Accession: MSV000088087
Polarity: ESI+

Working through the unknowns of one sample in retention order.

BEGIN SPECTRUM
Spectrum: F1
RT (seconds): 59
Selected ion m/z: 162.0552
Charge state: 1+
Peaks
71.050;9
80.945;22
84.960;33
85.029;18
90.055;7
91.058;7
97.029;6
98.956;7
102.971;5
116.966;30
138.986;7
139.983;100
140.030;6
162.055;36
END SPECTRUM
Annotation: Tentative composition C9H8NO2+. Possibly formed in the source. Some main peaks are unassigned, so the spectrum may be mixed.

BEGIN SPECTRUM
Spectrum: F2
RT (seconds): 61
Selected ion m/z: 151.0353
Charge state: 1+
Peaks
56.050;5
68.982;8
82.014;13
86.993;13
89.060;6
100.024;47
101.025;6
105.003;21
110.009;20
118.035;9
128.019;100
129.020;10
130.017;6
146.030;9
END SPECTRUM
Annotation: Probably not a sample metabolite as such: magnesium adduct ion, MgC5H7N2O2+.

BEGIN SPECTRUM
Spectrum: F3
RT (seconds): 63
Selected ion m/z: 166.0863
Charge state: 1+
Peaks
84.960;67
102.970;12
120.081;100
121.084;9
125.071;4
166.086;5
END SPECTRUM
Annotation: Likely Phenylalanine, NC(Cc1ccccc1)C(=O)O (C9H11NO2, [M+H]+).
Peak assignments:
- 166.086 = C9H12NO2+ (precursor)
- 120.081 = C8H10N+ phenylalanine immonium
Possible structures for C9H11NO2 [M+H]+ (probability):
- Phenylalanine, NC(Cc1ccccc1)C(=O)O, p=0.83
- something else, p=0.17

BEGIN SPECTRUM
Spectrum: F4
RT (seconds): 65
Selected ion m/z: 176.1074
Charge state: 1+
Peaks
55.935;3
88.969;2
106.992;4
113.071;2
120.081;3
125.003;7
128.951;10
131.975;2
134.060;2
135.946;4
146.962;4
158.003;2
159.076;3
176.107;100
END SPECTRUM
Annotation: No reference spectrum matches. Formula: undetermined. Precursor loses C3H6 to 134.060. Small ions: 120.081 C8H10N+. Possible markers: 120.081 (phenylalanine immonium).

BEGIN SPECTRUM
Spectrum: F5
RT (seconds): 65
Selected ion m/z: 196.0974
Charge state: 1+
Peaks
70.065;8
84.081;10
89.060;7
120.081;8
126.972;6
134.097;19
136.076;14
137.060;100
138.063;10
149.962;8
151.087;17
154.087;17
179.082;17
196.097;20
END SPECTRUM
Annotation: Likely N-Acetyldopamine, CC(=O)NCCc1ccc(O)c(O)c1 (C10H13NO3, [M+H]+).
Peak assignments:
- 196.097 = C10H14NO3+ (precursor)
- 154.087 = C8H12NO2+ (C2H2O lost)
- 137.060 = C8H9O2+ (*CCc1ccc(O)c(O)c1)
- 136.076 = C8H10NO+ (C2H4O2 lost)
- 134.097 = C9H12N+ (CH2O3 lost)
- 120.081 = C8H10N+ (C2H4O3 lost)
- 89.060 = C4H9O2+
- 84.081 = C5H10N+
- 70.065 = C4H8N+
Possible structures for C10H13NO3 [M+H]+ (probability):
- N-Acetyldopamine, CC(=O)NCCc1ccc(O)c(O)c1, p=0.75
- something else, p=0.25

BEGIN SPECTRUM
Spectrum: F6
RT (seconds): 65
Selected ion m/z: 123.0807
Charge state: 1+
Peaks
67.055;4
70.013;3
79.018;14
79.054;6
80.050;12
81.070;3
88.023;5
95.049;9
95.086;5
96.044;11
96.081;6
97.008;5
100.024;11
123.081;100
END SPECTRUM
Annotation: Ion C8H11O+, likely [M+H]+ of C8H10O; structure open.

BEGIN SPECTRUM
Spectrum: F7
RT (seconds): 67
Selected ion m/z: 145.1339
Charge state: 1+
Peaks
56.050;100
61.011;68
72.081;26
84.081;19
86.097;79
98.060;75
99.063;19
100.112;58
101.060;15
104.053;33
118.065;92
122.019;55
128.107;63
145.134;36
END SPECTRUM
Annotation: Ion C7H17N2O+, likely [M+H]+ of C7H16N2O; structure open.

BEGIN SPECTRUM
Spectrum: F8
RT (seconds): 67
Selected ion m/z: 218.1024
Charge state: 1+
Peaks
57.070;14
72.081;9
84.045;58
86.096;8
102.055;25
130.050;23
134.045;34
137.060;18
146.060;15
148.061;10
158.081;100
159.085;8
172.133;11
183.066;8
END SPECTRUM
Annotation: Ion C9H16NO5+, likely [M+H]+ of C9H15NO5; structure open. A better scan would help confirm this.
Peak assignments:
- 183.066 = C9H11O4+ (H2O + NH3 lost)
- 158.081 = C7H12NO3+ (C2H4O2 lost)
- 148.061 = C5H10NO4+ (C4H6O lost)
- 146.060 = C9H8NO+ (H8O4 lost)
- 137.060 = C8H9O2+ (CH7NO3 lost)
- 134.045 = C4H8NO4+ (C5H8O lost)
- 130.050 = C5H8NO3+ (C4H8O2 lost)
- 102.055 = C4H8NO2+
- 86.096 = C5H12N+
- 84.045 = C4H6NO+
- 72.081 = C4H10N+
- 57.070 = C4H9+

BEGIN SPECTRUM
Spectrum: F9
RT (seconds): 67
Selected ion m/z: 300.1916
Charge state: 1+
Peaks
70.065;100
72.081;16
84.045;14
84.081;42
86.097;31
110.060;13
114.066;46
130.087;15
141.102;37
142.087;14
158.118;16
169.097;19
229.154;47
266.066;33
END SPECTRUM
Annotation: Ion C14H26N3O4+, likely [M+H]+ of C14H25N3O4; structure open.
Peak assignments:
- 229.154 = C11H21N2O3+ (C3H5NO lost)
- 169.097 = C8H13N2O2+
- 158.118 = C8H16NO2+
- 142.087 = C7H12NO2+
- 141.102 = C7H13N2O+
- 130.087 = C6H12NO2+
- 114.066 = C4H8N3O+
- 110.060 = C6H8NO+
- 86.097 = C5H12N+
- 84.081 = C5H10N+
- 84.045 = C4H6NO+
- 72.081 = C4H10N+
- 70.065 = C4H8N+

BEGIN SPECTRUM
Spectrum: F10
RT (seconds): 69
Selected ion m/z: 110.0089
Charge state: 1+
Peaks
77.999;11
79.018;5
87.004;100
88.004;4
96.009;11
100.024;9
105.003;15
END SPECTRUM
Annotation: Probably not a sample metabolite as such: magnesium adduct ion, MgC3H4NO2+.

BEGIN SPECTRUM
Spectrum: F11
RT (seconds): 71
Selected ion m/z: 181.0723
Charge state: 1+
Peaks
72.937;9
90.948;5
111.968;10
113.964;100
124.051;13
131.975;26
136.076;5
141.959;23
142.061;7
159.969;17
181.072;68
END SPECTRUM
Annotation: Composition C7H9N4O2+; not identified further. Some main peaks are unassigned, so the spectrum may be mixed.

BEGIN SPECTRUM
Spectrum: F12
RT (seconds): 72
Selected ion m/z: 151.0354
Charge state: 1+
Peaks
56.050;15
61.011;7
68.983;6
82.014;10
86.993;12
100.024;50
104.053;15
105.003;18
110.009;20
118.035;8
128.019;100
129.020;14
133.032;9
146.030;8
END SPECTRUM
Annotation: Probably not a sample metabolite as such: magnesium adduct ion, MgC5H7N2O2+.

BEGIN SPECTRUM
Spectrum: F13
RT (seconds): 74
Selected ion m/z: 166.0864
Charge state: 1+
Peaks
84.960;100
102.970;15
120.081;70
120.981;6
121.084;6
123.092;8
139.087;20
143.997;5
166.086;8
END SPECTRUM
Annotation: Composition C9H12NO2+; not identified further. Some main peaks are unassigned, so the spectrum may be mixed.

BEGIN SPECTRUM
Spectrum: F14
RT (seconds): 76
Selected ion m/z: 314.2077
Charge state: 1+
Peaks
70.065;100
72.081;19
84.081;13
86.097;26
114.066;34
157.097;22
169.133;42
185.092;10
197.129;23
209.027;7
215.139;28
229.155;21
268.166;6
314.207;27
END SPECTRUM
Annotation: Ion C15H28N3O4+, likely [M+H]+ of C15H27N3O4; structure open.
Peak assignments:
- 314.207 = C15H28N3O4+ (precursor)
- 268.166 = C13H22N3O3+ (C2H6O lost)
- 229.155 = C11H21N2O3+ (C4H7NO lost)
- 215.139 = C10H19N2O3+ (C5H9NO lost)
- 197.129 = C10H17N2O2+
- 185.092 = C8H13N2O3+
- 169.133 = C9H17N2O+
- 157.097 = C7H13N2O2+
- 114.066 = C4H8N3O+
- 86.097 = C5H12N+
- 84.081 = C5H10N+
- 72.081 = C4H10N+
- 70.065 = C4H8N+

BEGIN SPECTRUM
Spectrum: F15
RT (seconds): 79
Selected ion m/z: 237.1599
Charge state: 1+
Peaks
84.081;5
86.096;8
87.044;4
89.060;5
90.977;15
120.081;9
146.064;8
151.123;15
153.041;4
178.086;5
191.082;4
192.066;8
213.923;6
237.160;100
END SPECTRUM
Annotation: Tentative composition C13H21N2O2+. Another ion of the same compound would help confirm this.

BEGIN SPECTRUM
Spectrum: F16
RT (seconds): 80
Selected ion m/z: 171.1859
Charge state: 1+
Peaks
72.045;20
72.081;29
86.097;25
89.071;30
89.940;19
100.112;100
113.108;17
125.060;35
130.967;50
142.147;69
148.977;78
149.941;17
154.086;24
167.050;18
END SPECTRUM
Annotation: Composition C10H23N2+; not identified further. A better scan would help confirm this. Some main peaks are unassigned, so the spectrum may be mixed.

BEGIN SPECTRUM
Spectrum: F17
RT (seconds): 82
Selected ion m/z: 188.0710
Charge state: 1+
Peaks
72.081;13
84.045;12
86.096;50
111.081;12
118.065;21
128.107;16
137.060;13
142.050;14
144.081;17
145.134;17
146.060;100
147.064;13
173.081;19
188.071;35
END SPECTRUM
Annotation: Tentative composition C11H10NO2+.

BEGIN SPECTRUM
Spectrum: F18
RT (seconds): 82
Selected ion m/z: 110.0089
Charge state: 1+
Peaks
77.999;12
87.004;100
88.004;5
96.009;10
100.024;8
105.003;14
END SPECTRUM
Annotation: Probably not a sample metabolite as such: magnesium adduct ion, MgC3H4NO2+.

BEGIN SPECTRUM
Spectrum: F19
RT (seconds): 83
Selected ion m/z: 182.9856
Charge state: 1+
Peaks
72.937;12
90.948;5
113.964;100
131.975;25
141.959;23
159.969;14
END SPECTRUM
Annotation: Reads as inorganic or metal-containing ion.

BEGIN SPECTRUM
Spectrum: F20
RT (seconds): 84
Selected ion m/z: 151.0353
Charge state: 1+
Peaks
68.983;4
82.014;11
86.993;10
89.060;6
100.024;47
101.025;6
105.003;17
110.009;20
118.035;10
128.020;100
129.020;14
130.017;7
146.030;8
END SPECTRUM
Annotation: Probably not a sample metabolite as such: magnesium adduct ion, MgC5H7N2O2+.

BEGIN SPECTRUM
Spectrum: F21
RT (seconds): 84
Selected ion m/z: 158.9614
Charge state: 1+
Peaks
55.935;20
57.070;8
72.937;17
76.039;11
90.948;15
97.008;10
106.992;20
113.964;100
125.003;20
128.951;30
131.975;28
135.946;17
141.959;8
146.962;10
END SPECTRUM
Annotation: Reads as inorganic or metal-containing ion.

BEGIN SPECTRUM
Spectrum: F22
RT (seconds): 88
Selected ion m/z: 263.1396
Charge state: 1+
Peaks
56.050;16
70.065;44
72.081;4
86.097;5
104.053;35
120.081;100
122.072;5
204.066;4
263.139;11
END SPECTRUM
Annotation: Tentatively Prolylyphenylalanine, O=C(O)C(Cc1ccccc1)NC(=O)C1CCCN1 or a related isomer (C14H18N2O3, [M+H]+). Class: Carboxylic acids and derivatives.
Peak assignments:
- 263.139 = C14H19N2O3+ (precursor)
- 204.066 = C11H10NO3+ (C3H9N lost)
- 120.081 = C8H10N+
- 86.097 = C5H12N+
- 72.081 = C4H10N+
- 70.065 = C4H8N+
- 56.050 = C3H6N+
Possible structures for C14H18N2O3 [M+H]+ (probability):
- Prolylyphenylalanine, O=C(O)C(Cc1ccccc1)NC(=O)C1CCCN1, p=0.68
- something else, p=0.32

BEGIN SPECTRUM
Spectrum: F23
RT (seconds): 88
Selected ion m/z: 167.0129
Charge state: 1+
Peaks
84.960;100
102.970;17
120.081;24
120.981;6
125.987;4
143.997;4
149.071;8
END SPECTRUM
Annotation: Probably not a sample metabolite as such: calcium adduct ion, CaC5H7N2O2+.

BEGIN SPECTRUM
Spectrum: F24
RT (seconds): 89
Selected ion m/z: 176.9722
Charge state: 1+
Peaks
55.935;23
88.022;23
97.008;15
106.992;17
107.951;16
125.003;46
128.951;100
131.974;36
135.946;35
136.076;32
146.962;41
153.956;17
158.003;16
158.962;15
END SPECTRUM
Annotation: Reads as inorganic or metal-containing ion.

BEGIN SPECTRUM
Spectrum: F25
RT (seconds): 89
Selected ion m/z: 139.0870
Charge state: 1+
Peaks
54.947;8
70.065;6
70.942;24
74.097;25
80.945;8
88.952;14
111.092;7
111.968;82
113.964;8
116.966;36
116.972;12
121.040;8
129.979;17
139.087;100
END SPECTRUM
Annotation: Tentative composition C7H11N2O+. A better scan would help confirm this. Some main peaks are unassigned, so the spectrum may be mixed.

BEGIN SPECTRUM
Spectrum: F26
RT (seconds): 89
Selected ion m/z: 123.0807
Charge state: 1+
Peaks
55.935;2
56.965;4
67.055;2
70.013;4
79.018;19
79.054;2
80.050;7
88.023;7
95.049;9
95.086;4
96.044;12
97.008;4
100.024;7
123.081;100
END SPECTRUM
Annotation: Ion C8H11O+, likely [M+H]+ of C8H10O; structure open.

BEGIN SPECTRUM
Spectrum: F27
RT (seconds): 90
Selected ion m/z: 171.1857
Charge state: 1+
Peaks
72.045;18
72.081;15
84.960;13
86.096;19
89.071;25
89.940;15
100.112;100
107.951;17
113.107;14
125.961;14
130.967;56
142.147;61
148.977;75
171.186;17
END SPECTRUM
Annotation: Ion C10H23N2+, likely [M+H]+ of C10H22N2; structure open. Some main peaks are unassigned, so the spectrum may be mixed.

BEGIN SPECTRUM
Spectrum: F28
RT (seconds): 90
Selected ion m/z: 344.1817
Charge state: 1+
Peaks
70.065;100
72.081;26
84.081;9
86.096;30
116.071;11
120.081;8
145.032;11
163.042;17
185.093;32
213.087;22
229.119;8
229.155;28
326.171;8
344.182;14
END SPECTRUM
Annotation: Tentatively Asp-Pro-Ile, CCC(C)C(NC(=O)C1CCCN1C(=O)C(N)CC(=O)O)C(=O)O or a related isomer (C15H25N3O6, [M+H]+).
Peak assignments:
- 344.182 = C15H26N3O6+ (precursor)
- 326.171 = C15H24N3O5+ (H2O lost)
- 229.155 = C11H21N2O3+
- 229.119 = C10H17N2O4+
- 213.087 = C9H13N2O4+
- 185.093 = C8H13N2O3+
- 120.081 = C8H10N+
- 116.071 = C5H10NO2+
- 86.096 = C5H12N+
- 84.081 = C5H10N+
- 72.081 = C4H10N+
- 70.065 = C4H8N+
Possible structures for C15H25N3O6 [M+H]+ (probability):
- Asp-Pro-Ile, CCC(C)C(NC(=O)C1CCCN1C(=O)C(N)CC(=O)O)C(=O)O, p=0.24
- Asp-Pro-Leu, CC(C)CC(NC(=O)C1CCCN1C(=O)C(N)CC(=O)O)C(=O)O, p=0.16
- something else, p=0.60

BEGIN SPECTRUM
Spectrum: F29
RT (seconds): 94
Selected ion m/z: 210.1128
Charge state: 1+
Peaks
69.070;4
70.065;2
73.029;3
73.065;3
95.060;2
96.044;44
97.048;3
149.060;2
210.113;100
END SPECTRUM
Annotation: Tentative composition C11H16NO3+.
Peak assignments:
- 210.113 = C11H16NO3+ (precursor)
- 149.060 = C9H9O2+ (C2H7NO lost)
- 96.044 = C5H6NO+
- 73.065 = C4H9O+
- 73.029 = C3H5O2+
- 70.065 = C4H8N+
- 69.070 = C5H9+
Possible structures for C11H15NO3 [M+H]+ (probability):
- 6-(4-oxo-1-pyridinyl)hexanoic acid, O=C(O)CCCCCn1ccc(=O)cc1, p=0.11
- 6-pyridin-3-yloxyhexanoic acid, O=C(O)CCCCCOc1cccnc1, p=0.05
- something else, p=0.84
